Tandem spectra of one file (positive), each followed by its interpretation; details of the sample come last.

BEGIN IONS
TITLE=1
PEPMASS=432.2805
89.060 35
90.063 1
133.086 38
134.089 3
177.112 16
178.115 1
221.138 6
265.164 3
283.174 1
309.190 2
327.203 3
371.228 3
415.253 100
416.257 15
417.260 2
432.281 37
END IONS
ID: [M+NH4]+ of C18H38O10, probably Nonaethylene glycol, OCCOCCOCCOCCOCCOCCOCCOCCOCCO. Class: Organooxygen compounds. RT = 2.6 min.
Annotated peaks: m/z 89.060 C4H9O2+ (*CCOCCO); m/z 221.138 C10H21O5+ (*CCOCCOCCOCCOCCO); m/z 415.253 C18H39O10+ (NH3 lost); m/z 432.281 precursor
Chance of each structure for C18H38O10 [M+NH4]+: Nonaethylene glycol, OCCOCCOCCOCCOCCOCCOCCOCCOCCO: 0.87; not listed: 0.13

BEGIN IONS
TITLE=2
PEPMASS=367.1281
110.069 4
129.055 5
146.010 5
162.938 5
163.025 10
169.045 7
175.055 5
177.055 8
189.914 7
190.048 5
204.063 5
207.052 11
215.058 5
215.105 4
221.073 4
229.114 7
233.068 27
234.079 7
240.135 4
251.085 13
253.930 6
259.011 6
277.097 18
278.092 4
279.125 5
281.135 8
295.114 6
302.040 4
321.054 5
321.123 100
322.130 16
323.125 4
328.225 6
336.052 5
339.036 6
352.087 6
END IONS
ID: Tentative composition C20H19N2O5+. RT = 2.1 min.
Annotated peaks: m/z 129.055 C6H9O3+; m/z 163.025 C8H5NO3+•; m/z 177.055 C10H9O3+; m/z 207.052 C10H9NO4+•; m/z 215.105 C14H15O2+; m/z 233.068 C12H11NO4+•; m/z 277.097 C17H13N2O2+ (C3H6O3 lost); m/z 321.123 C19H17N2O3+ (CH2O2 lost); m/z 322.130 C19H18N2O3+•

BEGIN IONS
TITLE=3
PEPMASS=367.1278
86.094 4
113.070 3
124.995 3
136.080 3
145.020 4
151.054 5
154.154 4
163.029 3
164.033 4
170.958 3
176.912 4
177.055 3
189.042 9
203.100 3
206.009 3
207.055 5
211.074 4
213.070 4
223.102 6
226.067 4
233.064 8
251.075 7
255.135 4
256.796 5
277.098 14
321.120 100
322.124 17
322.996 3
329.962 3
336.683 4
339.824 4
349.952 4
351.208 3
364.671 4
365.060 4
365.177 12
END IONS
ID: Tentative composition C20H19N2O5+. A better scan would help confirm this. RT = 2.2 min

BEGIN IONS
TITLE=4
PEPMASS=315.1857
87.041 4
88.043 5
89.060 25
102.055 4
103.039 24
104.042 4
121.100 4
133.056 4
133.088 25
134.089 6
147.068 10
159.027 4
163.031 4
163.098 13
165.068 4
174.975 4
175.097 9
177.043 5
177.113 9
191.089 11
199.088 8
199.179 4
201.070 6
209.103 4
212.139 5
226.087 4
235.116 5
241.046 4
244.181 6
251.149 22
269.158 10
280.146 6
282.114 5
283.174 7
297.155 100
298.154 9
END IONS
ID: Probably not a sample metabolite as such: magnesium adduct ion, MgC15H31O3S+. RT = 2.2 min

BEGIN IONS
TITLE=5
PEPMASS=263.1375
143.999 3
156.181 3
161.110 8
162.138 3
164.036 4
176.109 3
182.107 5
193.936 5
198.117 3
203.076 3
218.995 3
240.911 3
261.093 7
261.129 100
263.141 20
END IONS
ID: Tentative composition C12H20N2NaO3+. Another ion of the same compound would help confirm this. RT = 1.8 min

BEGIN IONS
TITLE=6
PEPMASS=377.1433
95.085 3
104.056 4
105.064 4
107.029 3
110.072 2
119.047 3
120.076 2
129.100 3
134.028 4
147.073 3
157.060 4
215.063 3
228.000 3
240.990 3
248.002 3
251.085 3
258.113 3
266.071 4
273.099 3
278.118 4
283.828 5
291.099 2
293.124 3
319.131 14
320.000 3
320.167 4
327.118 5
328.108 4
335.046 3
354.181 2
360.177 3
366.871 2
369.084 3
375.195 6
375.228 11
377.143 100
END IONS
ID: By mass alone: 157.060 C6H9N2O3+, 95.085 C7H11+. RT = 2.4 min

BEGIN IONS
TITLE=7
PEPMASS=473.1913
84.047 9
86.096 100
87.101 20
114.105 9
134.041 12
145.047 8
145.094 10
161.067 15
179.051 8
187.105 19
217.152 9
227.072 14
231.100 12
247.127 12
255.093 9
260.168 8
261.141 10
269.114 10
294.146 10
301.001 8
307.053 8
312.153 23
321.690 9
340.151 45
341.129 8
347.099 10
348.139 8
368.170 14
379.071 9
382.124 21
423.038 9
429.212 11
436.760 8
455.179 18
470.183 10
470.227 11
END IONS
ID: Mass differences fit H2O to 455.179. By mass alone: 86.096 C5H12N+. RT = 2.1 min

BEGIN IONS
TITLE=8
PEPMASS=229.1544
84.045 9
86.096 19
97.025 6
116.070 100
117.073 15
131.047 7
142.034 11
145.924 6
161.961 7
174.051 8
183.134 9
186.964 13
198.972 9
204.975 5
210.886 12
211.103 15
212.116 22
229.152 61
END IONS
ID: Formula candidates: C11H21N2O3+ (36% of fragment height). By mass alone: 116.070 C5H10NO2+, 86.096 C5H12N+, 84.045 C4H6NO+. RT = 1.9 min

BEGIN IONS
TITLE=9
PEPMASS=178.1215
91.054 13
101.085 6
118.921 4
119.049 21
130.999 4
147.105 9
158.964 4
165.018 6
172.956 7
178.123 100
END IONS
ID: Composition C11H16NO+; not identified further. A better scan would help confirm this. RT = 1.9 min

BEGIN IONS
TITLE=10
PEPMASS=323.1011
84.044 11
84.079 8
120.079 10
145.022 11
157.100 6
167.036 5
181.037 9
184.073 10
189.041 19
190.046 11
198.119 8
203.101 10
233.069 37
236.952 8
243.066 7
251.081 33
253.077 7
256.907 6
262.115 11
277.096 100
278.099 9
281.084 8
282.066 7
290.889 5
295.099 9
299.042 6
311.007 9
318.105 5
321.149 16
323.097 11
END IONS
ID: Tentative composition C18H15N2O4+. A better scan would help confirm this. RT = 1.8 min.
Annotated peaks: m/z 84.044 C4H6NO+; m/z 189.041 C10H7NO3+•; m/z 233.069 C12H11NO4+•; m/z 243.066 C14H11O4+ (C4H4N2 lost); m/z 251.081 C15H11N2O2+ (C3H4O2 lost); m/z 277.096 C17H13N2O2+ (CH2O2 lost)

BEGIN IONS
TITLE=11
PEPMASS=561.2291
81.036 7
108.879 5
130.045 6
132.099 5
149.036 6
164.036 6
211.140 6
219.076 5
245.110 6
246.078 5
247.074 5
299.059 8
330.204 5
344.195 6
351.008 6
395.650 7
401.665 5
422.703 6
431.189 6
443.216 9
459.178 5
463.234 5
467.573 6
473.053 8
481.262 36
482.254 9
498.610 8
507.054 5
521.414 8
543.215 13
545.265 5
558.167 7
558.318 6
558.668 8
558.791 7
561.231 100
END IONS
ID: Mass differences fit H2O to 543.215, HPO3 to 481.262. RT = 2.4 min

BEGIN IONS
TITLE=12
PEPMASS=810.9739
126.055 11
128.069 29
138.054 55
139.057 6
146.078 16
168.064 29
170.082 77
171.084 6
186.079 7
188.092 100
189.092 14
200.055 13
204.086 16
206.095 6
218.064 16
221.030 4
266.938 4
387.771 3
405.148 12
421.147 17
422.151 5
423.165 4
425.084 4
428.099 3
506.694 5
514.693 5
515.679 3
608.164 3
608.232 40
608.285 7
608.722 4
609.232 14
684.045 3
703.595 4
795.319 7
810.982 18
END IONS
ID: By mass alone: 170.082 C8H12NO3+, 126.055 C6H8NO2+. RT = 2.1 min

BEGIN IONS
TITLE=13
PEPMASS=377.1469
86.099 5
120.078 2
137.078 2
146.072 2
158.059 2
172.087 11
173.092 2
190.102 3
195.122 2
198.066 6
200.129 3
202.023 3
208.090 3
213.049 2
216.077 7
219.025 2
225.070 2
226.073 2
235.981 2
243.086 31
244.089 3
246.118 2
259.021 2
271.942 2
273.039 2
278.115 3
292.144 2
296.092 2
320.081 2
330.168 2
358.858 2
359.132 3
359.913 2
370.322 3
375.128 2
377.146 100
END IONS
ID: Tentatively Riboflavin, Cc1cc2nc3c(=O)[nH]c(=O)nc-3n(CC(O)C(O)C(O)CO)c2cc1C (C17H20N4O6, [M+H]+). Class: Pteridines and derivatives. RT = 2.5 min.
Annotated peaks: m/z 158.059 C10H8NO+; m/z 172.087 C10H10N3+; m/z 198.066 C11H8N3O+; m/z 213.049 C8H9N2O5+; m/z 216.077 C11H10N3O2+; m/z 273.039 C14H9O6+; m/z 377.146 precursor
Chance of each structure for C17H20N4O6 [M+H]+: Riboflavin, Cc1cc2nc3c(=O)[nH]c(=O)nc-3n(CC(O)C(O)C(O)CO)c2cc1C: 0.58; Cc1ccc2c(nc3c(=O)[nH]c(=O)nc-3n2CC(O)C(O)C(O)CO)c1C: 0.07; not listed: 0.35

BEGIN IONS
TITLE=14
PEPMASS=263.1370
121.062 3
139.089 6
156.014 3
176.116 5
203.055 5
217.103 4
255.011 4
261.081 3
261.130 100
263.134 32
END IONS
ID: Tentative composition C12H20N2NaO3+. Another ion of the same compound would help confirm this. RT = 1.8 min

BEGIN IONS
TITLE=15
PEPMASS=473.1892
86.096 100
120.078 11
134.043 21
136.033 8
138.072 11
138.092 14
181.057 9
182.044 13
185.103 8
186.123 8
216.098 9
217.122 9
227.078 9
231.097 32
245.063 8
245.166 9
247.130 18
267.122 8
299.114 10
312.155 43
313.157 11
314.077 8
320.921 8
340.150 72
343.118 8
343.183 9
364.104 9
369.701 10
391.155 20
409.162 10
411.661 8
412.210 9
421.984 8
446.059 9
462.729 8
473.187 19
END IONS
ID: By mass alone: 138.092 C8H12NO+, 86.096 C5H12N+. RT = 2.1 min

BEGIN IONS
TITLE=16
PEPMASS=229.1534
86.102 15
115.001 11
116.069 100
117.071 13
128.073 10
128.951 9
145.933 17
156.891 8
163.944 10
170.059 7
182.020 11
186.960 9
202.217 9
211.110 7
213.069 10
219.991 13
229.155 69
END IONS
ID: Composition C11H21N2O3+; not identified further. A better scan would help confirm this. Some main peaks are unassigned, so the spectrum may be mixed. RT = 1.9 min

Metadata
Source: Homo sapiens
Instrument: maXis impact HD
Preparation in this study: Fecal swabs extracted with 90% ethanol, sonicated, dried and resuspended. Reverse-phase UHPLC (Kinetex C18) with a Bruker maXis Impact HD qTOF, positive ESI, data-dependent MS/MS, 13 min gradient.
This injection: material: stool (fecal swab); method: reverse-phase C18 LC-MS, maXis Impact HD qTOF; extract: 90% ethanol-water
Title: American Gut Phase 1 - Metabolomics
Keywords: human, stool, fecal, metabolome
